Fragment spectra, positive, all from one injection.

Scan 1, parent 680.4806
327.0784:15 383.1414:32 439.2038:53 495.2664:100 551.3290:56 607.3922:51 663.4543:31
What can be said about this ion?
[M+NH4]+ of C42H63O4P, probably Tris(2,4-di-tert-butylphenyl)phosphate, CC(C)(C)c1ccc(OP(=O)(Oc2ccc(C(C)(C)C)cc2C(C)(C)C)Oc2ccc(C(C)(C)C)cc2C(C)(C)C)c(C(C)(C)C)c1. Estimated probability 0.84. Retention 11.0 min.
Annotated peaks: 327.0784 C18H16O4P+; 383.1414 C22H24O4P+; 439.2038 C26H32O4P+; 495.2664 C30H40O4P+; 551.3290 C34H48O4P+; 607.3922 C38H56O4P+; 663.4543 C42H64O4P+
Structure candidates for C42H63O4P [M+NH4]+, most likely first: Tris(2,4-di-tert-butylphenyl)phosphate, CC(C)(C)c1ccc(OP(=O)(Oc2ccc(C(C)(C)C)cc2C(C)(C)C)Oc2ccc(C(C)(C)C)cc2C(C)(C)C)c(C(C)(C)C)c1 (0.84); not listed (0.16)

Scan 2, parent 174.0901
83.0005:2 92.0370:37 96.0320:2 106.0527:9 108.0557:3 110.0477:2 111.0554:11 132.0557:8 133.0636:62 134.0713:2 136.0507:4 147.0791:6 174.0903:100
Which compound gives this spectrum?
Small ions: 132.0557 C7H6N3+. Retention 11.0 min.

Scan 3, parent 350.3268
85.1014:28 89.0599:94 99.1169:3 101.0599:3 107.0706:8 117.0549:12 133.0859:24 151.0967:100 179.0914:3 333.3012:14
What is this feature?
Tentatively 2-[2-(2-tridecoxyethoxy)ethoxy]ethanol, CCCCCCCCCCCCCOCCOCCOCCO or a related isomer (C19H40O4, [M+NH4]+). Estimated probability 0.56. Retention 11.0 min.
Annotated peaks: 85.1014 C6H13+; 107.0706 C4H11O3+; 117.0549 C5H9O3+; 151.0967 C6H15O4+; 333.3012 C19H41O4+
Structure candidates for C19H40O4 [M+NH4]+, most likely first: 2-[2-(2-tridecoxyethoxy)ethoxy]ethanol, CCCCCCCCCCCCCOCCOCCOCCO (0.56); not listed (0.44)

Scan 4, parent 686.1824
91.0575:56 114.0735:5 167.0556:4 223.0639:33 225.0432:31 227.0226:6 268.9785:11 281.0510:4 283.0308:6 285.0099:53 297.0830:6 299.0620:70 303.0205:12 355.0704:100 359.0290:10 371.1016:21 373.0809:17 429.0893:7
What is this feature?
Likely siloxane background ion. Estimated probability 0.95. Retention 11.0 min.

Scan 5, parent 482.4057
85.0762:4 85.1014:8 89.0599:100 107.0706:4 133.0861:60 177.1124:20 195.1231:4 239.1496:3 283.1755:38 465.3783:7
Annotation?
C25H56NO7+; most likely C25H52O7 as [M+NH4]+. No structure assigned. Estimated probability 0.88. Retention 11.1 min.
Annotated peaks: 85.1014 C6H13+; 283.1755 C12H27O7+; 465.3783 C25H53O7+
Structure candidates for C25H52O7 [M+NH4]+, most likely first: CCCCCCCCCCCCCOCCOCCOCCOCCOCCOCCO (0.27); CCCCCCCCCCCC(C)OCCOCCOCCOCCOCCOCCO (in silico) (0.08); not listed (0.65)

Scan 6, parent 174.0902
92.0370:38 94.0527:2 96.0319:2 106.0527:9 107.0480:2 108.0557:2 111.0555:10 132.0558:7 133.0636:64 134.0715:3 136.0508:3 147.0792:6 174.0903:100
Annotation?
Small ions: 132.0558 C7H6N3+. Retention 11.1 min.

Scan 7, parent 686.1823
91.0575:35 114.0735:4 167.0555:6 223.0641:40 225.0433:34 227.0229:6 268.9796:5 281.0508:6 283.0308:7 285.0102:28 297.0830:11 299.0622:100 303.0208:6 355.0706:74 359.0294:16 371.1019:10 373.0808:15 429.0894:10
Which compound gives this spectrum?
Likely siloxane background ion. Estimated probability 0.95. Retention 11.1 min.

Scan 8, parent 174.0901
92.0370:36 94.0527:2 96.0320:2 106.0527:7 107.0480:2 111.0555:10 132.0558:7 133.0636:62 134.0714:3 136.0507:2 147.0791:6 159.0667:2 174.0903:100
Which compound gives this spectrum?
Small ions: 134.0714 C7H8N3+, 132.0558 C7H6N3+. Retention 11.2 min.

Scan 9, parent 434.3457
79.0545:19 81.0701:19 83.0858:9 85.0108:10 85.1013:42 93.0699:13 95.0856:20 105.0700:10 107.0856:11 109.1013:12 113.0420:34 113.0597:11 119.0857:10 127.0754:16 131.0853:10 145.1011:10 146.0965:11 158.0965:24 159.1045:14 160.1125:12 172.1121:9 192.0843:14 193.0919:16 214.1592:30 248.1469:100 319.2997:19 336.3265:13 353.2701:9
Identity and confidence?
Ranked ion formulas (unconfirmed): C27H48NOS+ (92% of fragment height). If right, neutral C27H47NOS, [M+H]+. If C27H48NOS+: peaks explained: 336.3265 C22H42NO+, 319.2997 C22H39O+, 248.1469 C15H22NS+, 214.1592 C15H20N+, 192.0843 C11H14NS+, 172.1121 C12H14N+, 160.1125 C11H14N+, 158.0965 C11H12N+, 146.0965 C10H12N+, 145.1011 C11H13+, 131.0853 C10H11+, 119.0857 C9H11+, 113.0420 C6H9S+, 109.1013 C8H13+, 107.0856 C8H11+, 105.0700 C8H9+, 95.0856 C7H11+, 93.0699 C7H9+, 85.1013 C6H13+, 85.0108 C4H5S+, 83.0858 C6H11+, 81.0701 C6H9+, 79.0545 C6H7+. Retention 11.2 min.

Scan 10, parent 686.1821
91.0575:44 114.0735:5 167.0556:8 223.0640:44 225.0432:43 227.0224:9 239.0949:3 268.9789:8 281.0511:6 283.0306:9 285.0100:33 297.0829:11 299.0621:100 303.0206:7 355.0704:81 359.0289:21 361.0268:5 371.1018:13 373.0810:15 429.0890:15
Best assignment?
Likely siloxane background ion. Estimated probability 0.95. Retention 11.2 min.

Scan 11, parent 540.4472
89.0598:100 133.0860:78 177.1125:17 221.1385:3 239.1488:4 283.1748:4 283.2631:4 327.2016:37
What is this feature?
Tentatively CCCCCCCCCCCCCCOCCOCCOCCOCCOCCOCCOCCO or a related isomer (C28H58O8, [M+NH4]+). Estimated probability 0.61. Retention 11.3 min.
Annotated peaks: 327.2016 C14H31O8+
Structure candidates for C28H58O8 [M+NH4]+, most likely first: CCCCCCCCCCCCCCOCCOCCOCCOCCOCCOCCOCCO (0.61); not listed (0.39)

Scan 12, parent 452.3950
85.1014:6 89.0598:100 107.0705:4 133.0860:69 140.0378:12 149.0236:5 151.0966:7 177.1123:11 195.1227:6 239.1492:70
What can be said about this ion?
Likely CCCCCCCCCCCCCCOCCOCCOCCOCCOCCO or a close isomer (C24H50O6, [M+NH4]+). Estimated probability 0.74. Retention 11.3 min.
Annotated peaks: 85.1014 C6H13+; 151.0966 C6H15O4+; 195.1227 C8H19O5+; 239.1492 C10H23O6+
Structure candidates for C24H50O6 [M+NH4]+, most likely first: CCCCCCCCCCCCCCOCCOCCOCCOCCOCCO (0.74); not listed (0.26)

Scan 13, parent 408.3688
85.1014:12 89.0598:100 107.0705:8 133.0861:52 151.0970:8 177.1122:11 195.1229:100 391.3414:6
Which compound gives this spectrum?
Tentatively 2-[2-[2-(2-tetradecoxyethoxy)ethoxy]ethoxy]ethanol, CCCCCCCCCCCCCCOCCOCCOCCOCCO or a related isomer (C22H46O5, [M+NH4]+). Estimated probability 0.64. Retention 11.3 min.
Annotated peaks: 85.1014 C6H13+; 107.0705 C4H11O3+; 151.0970 C6H15O4+; 195.1229 C8H19O5+; 391.3414 C22H47O5+
Structure candidates for C22H46O5 [M+NH4]+, most likely first: 2-[2-[2-(2-tetradecoxyethoxy)ethoxy]ethoxy]ethanol, CCCCCCCCCCCCCCOCCOCCOCCOCCO (0.64); not listed (0.36)

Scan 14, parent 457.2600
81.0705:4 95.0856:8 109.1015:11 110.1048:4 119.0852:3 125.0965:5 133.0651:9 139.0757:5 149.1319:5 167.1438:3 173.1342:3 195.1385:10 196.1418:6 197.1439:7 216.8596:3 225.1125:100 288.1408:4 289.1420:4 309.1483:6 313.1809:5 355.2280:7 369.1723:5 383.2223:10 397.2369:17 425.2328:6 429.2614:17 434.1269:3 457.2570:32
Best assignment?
Small ions: 109.1015 C8H13+, 95.0856 C7H11+. Ranked ion formulas (unconfirmed): C27H37O6+ (71% of fragment height). Retention 11.3 min.

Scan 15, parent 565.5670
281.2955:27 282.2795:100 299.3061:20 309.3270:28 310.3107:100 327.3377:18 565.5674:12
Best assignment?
Likely N-[2-(hexadecanoylamino)ethyl]octadecanamide, CCCCCCCCCCCCCCCCCC(=O)NCCNC(=O)CCCCCCCCCCCCCCC or a close isomer (C36H72N2O2, [M+H]+). Estimated probability 0.73. Retention 11.4 min.
Annotated peaks: 281.2955 C18H37N2+; 282.2795 C18H36NO+; 299.3061 C18H39N2O+; 309.3270 C20H41N2+; 310.3107 C20H40NO+; 327.3377 C20H43N2O+; 565.5674 precursor
Structure candidates for C36H72N2O2 [M+H]+, most likely first: N-[2-(hexadecanoylamino)ethyl]octadecanamide, CCCCCCCCCCCCCCCCCC(=O)NCCNC(=O)CCCCCCCCCCCCCCC (0.73); not listed (0.27)

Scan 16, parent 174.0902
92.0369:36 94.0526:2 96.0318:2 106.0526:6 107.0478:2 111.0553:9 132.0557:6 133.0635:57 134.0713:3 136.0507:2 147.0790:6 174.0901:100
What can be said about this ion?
Losses from the precursor: HCN to 147.0790. Small ions: 132.0557 C7H6N3+. Retention 11.4 min.

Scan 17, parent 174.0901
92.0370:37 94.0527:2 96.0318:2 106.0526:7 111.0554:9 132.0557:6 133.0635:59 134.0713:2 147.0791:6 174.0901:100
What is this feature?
Small ions: 132.0557 C7H6N3+. Retention 11.5 min.

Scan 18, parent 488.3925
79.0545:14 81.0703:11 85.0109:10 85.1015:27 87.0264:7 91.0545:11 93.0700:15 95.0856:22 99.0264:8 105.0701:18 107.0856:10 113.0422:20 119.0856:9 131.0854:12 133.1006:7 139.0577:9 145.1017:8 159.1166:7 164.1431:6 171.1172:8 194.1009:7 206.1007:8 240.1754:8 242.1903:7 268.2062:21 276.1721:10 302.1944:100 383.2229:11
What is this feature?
Small ions: 171.1172 C13H15+, 164.1431 C11H18N+, 159.1166 C12H15+, 145.1017 C11H13+, 131.0854 C10H11+, 119.0856 C9H11+, 107.0856 C8H11+, 105.0701 C8H9+, 95.0856 C7H11+, 93.0700 C7H9+, 91.0545 C7H7+, 85.1015 C6H13+, 81.0703 C6H9+, 79.0545 C6H7+. Ranked ion formulas (unconfirmed): C31H54NOS+ (92% of fragment height). Retention 11.6 min.

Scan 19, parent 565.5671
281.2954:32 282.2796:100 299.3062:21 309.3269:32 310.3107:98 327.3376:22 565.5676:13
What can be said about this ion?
Likely N-[2-(hexadecanoylamino)ethyl]octadecanamide, CCCCCCCCCCCCCCCCCC(=O)NCCNC(=O)CCCCCCCCCCCCCCC or a close isomer (C36H72N2O2, [M+H]+). Estimated probability 0.73. Retention 11.6 min.
Annotated peaks: 281.2954 C18H37N2+; 282.2796 C18H36NO+; 299.3062 C18H39N2O+; 309.3269 C20H41N2+; 310.3107 C20H40NO+; 327.3376 C20H43N2O+; 565.5676 precursor
Structure candidates for C36H72N2O2 [M+H]+, most likely first: N-[2-(hexadecanoylamino)ethyl]octadecanamide, CCCCCCCCCCCCCCCCCC(=O)NCCNC(=O)CCCCCCCCCCCCCCC (0.73); not listed (0.27)

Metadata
Source given for the study: environmental samples
Instrument: Q Exactive
Study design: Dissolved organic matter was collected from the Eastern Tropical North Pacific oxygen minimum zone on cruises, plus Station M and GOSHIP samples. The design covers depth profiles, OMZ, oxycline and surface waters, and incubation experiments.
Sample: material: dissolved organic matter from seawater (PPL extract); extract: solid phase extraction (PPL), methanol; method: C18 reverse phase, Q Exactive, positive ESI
Project: Lab ETNP 2017 and 2018
Tags: DOM, marine metabolomes
